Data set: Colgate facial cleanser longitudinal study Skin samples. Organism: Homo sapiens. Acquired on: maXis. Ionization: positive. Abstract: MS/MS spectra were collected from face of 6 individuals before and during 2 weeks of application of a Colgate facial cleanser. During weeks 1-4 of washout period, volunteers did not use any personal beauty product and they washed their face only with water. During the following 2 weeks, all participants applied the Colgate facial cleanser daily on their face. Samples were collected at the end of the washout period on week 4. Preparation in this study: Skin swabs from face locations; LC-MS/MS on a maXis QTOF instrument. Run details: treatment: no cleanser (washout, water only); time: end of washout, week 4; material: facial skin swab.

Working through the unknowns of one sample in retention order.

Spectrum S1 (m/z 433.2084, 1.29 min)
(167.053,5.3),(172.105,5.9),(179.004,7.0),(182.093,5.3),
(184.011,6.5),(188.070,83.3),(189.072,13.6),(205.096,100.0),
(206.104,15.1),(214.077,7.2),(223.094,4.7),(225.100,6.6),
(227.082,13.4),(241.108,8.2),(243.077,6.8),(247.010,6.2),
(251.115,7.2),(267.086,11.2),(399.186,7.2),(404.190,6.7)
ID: Ion C21H29N4O6+, likely [M+H]+ of C21H28N4O6; structure open. A better scan would help confirm this.
Peaks: 267.086: C13H15O6+ | 243.077: C13H11N2O3+ | 227.082: C13H11N2O2+ | 206.104: C8H16NO5+ | 205.096: C11H13N2O2+ | 188.070: C11H10NO2+

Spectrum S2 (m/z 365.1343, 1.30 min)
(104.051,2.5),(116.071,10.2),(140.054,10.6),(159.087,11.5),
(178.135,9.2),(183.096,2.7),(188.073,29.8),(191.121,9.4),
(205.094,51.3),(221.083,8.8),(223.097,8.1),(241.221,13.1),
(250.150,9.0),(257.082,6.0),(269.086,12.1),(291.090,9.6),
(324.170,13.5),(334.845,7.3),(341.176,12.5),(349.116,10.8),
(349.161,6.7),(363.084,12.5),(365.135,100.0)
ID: Best ion formula, uncertain: C20H22NaO5+. This ion alone may not settle the call. Some main peaks are unassigned, so the spectrum may be mixed.

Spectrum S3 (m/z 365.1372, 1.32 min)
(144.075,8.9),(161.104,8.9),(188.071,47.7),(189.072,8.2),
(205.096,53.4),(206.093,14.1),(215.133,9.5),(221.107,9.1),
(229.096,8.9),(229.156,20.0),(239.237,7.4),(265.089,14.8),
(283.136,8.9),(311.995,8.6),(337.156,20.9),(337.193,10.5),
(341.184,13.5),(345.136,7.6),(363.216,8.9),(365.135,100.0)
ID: Best ion formula, uncertain: C20H22NaO5+. This ion alone may not settle the call. Some main peaks are unassigned, so the spectrum may be mixed.

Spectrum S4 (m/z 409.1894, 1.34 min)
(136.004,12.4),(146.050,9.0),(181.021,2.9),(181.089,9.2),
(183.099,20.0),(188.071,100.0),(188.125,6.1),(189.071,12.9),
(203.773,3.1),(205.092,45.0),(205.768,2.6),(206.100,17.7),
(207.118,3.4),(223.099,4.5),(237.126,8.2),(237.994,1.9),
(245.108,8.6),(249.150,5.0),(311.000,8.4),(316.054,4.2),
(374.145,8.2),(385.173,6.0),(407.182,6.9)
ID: Best ion formula, uncertain: C22H25N4O4+. A better scan would help confirm this.
Peaks: 249.150: C15H21O3+ | 245.108: C17H13N2+ | 205.092: C6H13N4O4+ | 189.071: C15H9+ | 188.071: C11H10NO2+

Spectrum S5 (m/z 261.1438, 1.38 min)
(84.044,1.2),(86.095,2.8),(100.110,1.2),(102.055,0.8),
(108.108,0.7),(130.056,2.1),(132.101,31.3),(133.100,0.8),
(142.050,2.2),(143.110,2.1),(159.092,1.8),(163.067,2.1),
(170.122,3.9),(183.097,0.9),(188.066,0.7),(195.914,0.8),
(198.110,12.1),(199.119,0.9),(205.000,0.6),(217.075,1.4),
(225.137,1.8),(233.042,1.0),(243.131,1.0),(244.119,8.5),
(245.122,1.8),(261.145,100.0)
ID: Tentatively gamma-Glutamylleucine, CC(C)CC(NC(=O)CCC(N)C(=O)O)C(=O)O or a related isomer (C11H20N2O5, [M+H]+). Class: Carboxylic acids and derivatives. A better scan would help confirm this.
Candidates for C11H20N2O5 [M+H]+, with the chance of each: gamma-Glu-Ile, CCC(C)C(NC(=O)CCC(N)C(=O)O)C(=O)O, p=0.30 | gamma-Glutamylleucine, CC(C)CC(NC(=O)CCC(N)C(=O)O)C(=O)O, p=0.26 | 2-[[(4S)-4-amino-4-carboxybutanoyl]amino]hexanoic acid, CCCCC(NC(=O)CCC(N)C(=O)O)C(=O)O, p=0.03 | not listed, p=0.41
Peaks: 261.145: C11H21N2O5+ (precursor) | 244.119: C11H18NO5+ | 159.092: C10H11N2+ | 142.050: C6H8NO3+ | 132.101: C6H14NO2+

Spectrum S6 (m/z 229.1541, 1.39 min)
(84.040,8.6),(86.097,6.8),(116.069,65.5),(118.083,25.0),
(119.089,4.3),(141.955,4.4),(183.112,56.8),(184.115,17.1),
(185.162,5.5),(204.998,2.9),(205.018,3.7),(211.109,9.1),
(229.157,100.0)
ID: Losses from the precursor: C2H6O to 183.112. Small ions: 116.069 C5H10NO2+, 86.097 C5H12N+.

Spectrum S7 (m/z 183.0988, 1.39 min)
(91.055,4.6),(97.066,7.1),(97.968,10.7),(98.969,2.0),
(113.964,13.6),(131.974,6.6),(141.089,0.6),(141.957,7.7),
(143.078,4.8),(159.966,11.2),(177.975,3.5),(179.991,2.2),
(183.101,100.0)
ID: Reads as inorganic or metal-containing ion.

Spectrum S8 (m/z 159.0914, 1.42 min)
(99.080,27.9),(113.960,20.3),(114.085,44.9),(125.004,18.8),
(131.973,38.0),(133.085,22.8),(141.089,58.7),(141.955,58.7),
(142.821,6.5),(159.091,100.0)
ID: Best ion formula, uncertain: C10H11N2+. A better scan would help confirm this. Some main peaks are unassigned, so the spectrum may be mixed.

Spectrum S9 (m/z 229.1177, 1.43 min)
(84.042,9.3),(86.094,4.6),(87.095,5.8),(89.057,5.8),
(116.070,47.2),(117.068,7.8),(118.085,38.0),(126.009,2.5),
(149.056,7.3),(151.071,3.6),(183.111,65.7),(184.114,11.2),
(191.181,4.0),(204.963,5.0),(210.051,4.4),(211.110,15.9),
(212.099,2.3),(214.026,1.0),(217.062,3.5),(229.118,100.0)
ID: Tentatively Pyroglutamylvaline, CC(C)C(NC(=O)C1CCC(=O)N1)C(=O)O or a related isomer (C10H16N2O4, [M+H]+). Class: Carboxylic acids and derivatives.
Candidates for C10H16N2O4 [M+H]+, with the chance of each: Pyroglutamylvaline, CC(C)C(NC(=O)C1CCC(=O)N1)C(=O)O, p=0.31 | 3-(3,6-dioxo-5-propan-2-ylpiperazin-2-yl)propanoic acid, CC(C)C1NC(=O)C(CCC(=O)O)NC1=O, p=0.11 | not listed, p=0.58
Peaks: 229.118: C10H17N2O4+ (precursor) | 183.111: C9H15N2O2+ | 151.071: C4H11N2O4+ | 149.056: C4H9N2O4+ | 118.085: C5H12NO2+ | 117.068: C9H9+ | 116.070: C5H10NO2+

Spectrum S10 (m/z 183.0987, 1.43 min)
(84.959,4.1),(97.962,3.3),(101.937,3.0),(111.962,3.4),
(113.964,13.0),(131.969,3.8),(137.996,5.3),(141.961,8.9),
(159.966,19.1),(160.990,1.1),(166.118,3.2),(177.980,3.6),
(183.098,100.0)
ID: Reads as inorganic or metal-containing ion.

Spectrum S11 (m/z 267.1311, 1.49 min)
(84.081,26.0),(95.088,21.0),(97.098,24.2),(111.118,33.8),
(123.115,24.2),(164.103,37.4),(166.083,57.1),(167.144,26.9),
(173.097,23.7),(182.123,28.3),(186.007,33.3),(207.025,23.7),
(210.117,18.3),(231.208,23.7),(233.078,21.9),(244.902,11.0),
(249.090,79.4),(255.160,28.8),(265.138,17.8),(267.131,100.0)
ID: Small ions: 111.118 C8H15+, 84.081 C5H10N+.

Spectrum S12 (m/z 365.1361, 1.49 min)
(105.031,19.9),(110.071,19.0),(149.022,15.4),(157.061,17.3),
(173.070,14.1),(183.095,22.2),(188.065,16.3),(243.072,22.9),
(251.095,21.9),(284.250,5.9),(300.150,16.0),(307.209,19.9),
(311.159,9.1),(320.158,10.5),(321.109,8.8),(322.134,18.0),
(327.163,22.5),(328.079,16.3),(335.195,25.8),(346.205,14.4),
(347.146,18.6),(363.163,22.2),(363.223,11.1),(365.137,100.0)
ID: Best ion formula, uncertain: C20H22NaO5+. This ion alone may not settle the call. Some main peaks are unassigned, so the spectrum may be mixed.

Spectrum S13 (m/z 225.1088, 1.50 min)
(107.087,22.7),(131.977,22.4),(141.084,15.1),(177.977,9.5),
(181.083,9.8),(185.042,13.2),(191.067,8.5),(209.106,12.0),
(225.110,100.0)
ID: Best ion formula, uncertain: C10H18NaO4+. A better scan would help confirm this.

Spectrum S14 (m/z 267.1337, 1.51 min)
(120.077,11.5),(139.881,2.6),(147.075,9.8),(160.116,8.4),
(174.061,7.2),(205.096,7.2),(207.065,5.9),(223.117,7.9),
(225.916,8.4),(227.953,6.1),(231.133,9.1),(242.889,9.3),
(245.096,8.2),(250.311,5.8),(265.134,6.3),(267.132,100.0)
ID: Best ion formula, uncertain: C13H19N2O4+. A better scan would help confirm this.

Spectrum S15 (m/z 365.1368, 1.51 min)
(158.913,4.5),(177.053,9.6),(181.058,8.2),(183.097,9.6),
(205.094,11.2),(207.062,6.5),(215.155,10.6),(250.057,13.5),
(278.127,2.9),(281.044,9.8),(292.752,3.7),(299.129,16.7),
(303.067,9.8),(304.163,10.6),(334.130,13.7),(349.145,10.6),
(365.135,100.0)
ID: Best ion formula, uncertain: C20H22NaO5+. This ion alone may not settle the call.

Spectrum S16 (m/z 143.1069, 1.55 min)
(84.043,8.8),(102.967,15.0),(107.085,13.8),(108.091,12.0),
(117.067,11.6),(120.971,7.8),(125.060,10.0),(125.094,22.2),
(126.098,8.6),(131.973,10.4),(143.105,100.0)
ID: Ion formula C8H15O2+; adduct and structure open. A better scan would help confirm this.

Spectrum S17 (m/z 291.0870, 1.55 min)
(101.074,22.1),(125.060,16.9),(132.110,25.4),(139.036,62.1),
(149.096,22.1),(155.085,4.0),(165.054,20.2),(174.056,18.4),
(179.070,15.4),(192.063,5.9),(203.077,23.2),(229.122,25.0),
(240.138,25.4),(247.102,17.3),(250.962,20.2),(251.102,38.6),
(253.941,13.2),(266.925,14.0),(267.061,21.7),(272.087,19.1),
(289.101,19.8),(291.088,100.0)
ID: Best ion formula, uncertain: C15H15O6+. A better scan would help confirm this. Some main peaks are unassigned, so the spectrum may be mixed.

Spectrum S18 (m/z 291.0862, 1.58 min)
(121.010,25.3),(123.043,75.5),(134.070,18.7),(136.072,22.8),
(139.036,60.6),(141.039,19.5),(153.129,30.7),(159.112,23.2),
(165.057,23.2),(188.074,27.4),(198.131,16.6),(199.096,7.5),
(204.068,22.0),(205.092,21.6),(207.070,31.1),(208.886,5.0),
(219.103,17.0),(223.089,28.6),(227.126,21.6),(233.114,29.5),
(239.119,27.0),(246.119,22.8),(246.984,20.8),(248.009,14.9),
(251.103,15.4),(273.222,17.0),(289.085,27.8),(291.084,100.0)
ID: Best ion formula, uncertain: C15H15O6+. Some main peaks are unassigned, so the spectrum may be mixed.

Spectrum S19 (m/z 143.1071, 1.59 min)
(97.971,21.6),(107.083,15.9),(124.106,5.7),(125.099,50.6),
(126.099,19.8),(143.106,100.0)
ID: Ion formula C8H15O2+; adduct and structure open. A better scan would help confirm this.
